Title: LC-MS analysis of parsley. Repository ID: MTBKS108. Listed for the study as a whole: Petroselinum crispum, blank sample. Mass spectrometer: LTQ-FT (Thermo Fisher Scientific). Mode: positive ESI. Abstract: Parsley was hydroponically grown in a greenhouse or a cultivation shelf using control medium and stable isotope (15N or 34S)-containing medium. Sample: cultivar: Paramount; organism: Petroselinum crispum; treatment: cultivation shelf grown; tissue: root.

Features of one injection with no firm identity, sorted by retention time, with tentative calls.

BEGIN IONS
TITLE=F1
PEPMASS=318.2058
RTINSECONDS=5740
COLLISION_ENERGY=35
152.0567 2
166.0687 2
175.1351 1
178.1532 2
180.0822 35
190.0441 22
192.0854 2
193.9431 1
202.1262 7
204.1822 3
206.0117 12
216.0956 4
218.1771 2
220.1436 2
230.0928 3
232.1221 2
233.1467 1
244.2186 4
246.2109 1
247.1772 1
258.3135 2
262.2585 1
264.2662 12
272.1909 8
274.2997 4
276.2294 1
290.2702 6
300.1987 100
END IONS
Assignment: Best ion formula, uncertain: C19H28NO3+.

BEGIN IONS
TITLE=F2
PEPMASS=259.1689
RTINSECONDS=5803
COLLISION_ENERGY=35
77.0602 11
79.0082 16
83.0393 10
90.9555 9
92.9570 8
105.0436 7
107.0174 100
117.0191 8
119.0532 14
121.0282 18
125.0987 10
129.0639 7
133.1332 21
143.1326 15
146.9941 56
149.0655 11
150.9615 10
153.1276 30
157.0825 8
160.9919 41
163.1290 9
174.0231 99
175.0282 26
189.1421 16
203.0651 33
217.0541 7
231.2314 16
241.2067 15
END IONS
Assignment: Fragments with one fitting formula: 153.1276 C10H17O+, 77.0602 C3H9O2+. No confident formula. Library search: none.

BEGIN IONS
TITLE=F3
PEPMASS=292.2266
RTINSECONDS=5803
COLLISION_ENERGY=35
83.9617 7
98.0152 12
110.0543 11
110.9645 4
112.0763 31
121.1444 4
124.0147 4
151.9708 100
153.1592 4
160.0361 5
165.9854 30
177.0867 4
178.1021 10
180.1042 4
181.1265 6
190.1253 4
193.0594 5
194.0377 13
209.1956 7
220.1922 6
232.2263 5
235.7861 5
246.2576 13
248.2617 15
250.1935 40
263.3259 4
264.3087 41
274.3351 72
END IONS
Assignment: Best ion formula, uncertain: C18H30NO2+. Some main peaks are unassigned, so the spectrum may be mixed.

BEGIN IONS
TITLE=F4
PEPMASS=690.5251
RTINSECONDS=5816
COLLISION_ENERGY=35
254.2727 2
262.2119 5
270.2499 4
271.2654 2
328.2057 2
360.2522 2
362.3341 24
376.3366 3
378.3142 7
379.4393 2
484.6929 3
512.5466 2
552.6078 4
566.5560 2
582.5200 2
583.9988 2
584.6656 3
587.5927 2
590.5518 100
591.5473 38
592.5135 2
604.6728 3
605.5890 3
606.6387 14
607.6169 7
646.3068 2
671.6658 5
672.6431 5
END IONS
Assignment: Likely inorganic or metal-containing ion. Confidence 0.65. The spectrum may be mixed.

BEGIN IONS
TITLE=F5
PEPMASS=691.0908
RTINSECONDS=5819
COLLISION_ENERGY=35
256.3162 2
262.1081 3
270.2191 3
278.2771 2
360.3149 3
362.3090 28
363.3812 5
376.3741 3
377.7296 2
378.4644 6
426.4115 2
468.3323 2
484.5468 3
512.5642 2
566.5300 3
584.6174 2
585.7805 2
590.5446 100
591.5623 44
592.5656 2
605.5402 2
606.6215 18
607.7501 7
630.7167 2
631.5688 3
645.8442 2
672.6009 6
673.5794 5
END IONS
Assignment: Likely inorganic or metal-containing ion. Confidence 0.65. The spectrum may be mixed.

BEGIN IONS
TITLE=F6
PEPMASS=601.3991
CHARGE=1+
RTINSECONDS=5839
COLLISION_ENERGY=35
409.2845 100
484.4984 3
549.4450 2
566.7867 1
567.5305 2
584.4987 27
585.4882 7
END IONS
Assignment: Tentative formulas, best first: C38H53N2O4+, score 0.14. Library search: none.

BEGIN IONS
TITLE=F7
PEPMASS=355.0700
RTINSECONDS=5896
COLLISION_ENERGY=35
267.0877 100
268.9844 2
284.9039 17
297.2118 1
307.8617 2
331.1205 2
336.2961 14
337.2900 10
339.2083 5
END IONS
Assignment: Likely siloxane background ion. This scan alone may not settle the call. Confidence 0.93.

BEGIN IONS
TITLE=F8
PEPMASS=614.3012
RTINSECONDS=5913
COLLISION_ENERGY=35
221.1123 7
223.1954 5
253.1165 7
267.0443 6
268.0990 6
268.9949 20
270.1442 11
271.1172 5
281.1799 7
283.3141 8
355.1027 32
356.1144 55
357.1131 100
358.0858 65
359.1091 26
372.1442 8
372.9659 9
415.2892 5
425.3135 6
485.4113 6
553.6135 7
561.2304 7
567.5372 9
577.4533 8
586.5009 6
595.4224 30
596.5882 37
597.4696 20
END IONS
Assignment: Tentative formulas, best first: C34H43F3N3O2S+, score 0.25. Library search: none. The spectrum may be mixed.

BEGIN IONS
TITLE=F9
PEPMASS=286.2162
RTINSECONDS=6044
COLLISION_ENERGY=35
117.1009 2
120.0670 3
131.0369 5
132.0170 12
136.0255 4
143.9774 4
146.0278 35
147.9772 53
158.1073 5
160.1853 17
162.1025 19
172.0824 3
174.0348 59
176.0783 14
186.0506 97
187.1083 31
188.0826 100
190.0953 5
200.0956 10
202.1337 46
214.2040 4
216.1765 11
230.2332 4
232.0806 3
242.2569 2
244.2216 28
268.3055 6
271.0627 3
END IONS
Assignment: Best ion formula, uncertain: C19H28NO+. This scan alone may not settle the call. Some main peaks are unassigned, so the spectrum may be mixed.

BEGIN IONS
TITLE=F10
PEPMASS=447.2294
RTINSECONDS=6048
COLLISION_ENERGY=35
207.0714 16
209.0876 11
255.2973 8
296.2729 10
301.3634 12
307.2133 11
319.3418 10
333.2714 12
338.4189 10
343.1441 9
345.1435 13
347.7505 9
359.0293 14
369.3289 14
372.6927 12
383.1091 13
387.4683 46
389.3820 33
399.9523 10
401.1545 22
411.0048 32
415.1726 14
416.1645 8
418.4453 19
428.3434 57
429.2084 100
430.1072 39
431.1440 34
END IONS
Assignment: Best ion formula, uncertain: C27H36KO3+. Another ion of the same compound would help confirm this. Some main peaks are unassigned, so the spectrum may be mixed.

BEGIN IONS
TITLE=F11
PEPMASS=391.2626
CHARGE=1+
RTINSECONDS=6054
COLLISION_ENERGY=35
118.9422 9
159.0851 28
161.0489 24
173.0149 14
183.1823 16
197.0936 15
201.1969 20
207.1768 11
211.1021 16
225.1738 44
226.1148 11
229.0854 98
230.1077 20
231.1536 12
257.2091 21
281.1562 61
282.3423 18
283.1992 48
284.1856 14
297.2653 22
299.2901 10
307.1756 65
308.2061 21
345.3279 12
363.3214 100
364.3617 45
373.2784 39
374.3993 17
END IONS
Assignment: Best ion formula, uncertain: C27H35O2+. Another ion of the same compound would help confirm this. Some main peaks are unassigned, so the spectrum may be mixed.

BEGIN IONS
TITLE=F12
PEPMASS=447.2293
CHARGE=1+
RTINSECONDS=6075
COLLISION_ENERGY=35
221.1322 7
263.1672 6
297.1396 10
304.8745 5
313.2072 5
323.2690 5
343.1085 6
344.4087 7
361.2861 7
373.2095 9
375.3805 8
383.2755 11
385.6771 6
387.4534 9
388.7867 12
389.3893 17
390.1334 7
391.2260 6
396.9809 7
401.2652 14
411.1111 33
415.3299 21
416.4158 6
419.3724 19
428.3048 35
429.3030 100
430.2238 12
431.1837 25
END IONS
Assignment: Best ion formula, uncertain: C27H36KO3+. Another ion of the same compound would help confirm this. Some main peaks are unassigned, so the spectrum may be mixed.

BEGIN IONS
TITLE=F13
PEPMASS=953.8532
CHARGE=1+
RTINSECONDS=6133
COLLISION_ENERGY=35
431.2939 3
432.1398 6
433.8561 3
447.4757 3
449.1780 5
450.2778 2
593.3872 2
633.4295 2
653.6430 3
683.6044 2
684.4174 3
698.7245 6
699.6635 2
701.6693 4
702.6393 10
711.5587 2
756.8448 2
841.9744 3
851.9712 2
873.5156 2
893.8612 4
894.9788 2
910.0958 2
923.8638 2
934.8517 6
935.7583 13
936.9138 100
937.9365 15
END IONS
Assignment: Best ion formula, uncertain: C62H113O6+. Some main peaks are unassigned, so the spectrum may be mixed.

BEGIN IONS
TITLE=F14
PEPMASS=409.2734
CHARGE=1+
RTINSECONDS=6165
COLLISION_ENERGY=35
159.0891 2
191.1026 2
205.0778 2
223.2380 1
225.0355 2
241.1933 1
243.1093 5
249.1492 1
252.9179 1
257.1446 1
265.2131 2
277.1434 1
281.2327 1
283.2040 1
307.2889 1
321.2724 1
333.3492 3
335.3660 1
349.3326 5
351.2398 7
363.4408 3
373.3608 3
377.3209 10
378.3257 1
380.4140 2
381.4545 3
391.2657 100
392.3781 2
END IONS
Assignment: Best ion formula, uncertain: C27H37O3+.

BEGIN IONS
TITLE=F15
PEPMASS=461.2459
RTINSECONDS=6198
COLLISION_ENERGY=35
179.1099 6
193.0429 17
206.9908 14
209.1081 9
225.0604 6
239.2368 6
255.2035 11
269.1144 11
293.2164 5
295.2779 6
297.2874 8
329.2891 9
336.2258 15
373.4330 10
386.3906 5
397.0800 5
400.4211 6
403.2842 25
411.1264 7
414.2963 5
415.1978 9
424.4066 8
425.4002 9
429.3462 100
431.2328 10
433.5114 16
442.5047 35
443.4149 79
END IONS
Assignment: Best ion formula, uncertain: C28H38KO3+. Another ion of the same compound would help confirm this. Some main peaks are unassigned, so the spectrum may be mixed. The spectrum may be mixed.

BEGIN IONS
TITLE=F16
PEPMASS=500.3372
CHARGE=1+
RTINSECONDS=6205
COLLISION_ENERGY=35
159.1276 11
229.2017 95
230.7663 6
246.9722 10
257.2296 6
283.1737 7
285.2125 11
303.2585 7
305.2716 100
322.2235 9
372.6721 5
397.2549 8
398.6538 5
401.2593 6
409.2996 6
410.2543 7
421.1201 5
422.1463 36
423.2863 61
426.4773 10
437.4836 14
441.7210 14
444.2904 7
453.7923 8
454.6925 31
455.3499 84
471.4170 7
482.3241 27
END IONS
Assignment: Best ion formula, uncertain: C30H46NO5+.

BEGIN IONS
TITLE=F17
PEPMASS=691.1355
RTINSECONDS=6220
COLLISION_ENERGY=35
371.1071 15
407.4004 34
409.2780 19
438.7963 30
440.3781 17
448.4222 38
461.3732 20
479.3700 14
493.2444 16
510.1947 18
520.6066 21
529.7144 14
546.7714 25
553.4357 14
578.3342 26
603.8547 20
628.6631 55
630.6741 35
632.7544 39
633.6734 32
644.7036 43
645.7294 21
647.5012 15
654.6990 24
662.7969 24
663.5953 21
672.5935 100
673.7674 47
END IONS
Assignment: Likely inorganic or metal-containing ion. Confidence 0.65. The spectrum may be mixed.

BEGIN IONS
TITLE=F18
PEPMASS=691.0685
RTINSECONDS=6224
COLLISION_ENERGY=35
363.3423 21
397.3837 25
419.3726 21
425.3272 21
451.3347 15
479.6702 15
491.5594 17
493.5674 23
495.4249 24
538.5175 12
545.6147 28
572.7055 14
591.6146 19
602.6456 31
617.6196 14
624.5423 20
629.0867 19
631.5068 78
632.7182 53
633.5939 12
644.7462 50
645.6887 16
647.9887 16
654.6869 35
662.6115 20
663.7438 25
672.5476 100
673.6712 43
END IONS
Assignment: Likely inorganic or metal-containing ion. Confidence 0.65. The spectrum may be mixed.

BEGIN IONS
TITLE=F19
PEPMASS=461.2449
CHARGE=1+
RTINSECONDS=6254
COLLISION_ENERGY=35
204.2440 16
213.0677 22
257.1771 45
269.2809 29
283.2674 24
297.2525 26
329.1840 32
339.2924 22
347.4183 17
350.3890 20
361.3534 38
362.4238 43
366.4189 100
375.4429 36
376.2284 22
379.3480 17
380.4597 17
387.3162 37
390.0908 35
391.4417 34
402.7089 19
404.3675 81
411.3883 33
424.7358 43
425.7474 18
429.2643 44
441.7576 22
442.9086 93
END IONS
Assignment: Best ion formula, uncertain: C28H38KO3+. Another ion of the same compound would help confirm this. Some main peaks are unassigned, so the spectrum may be mixed.
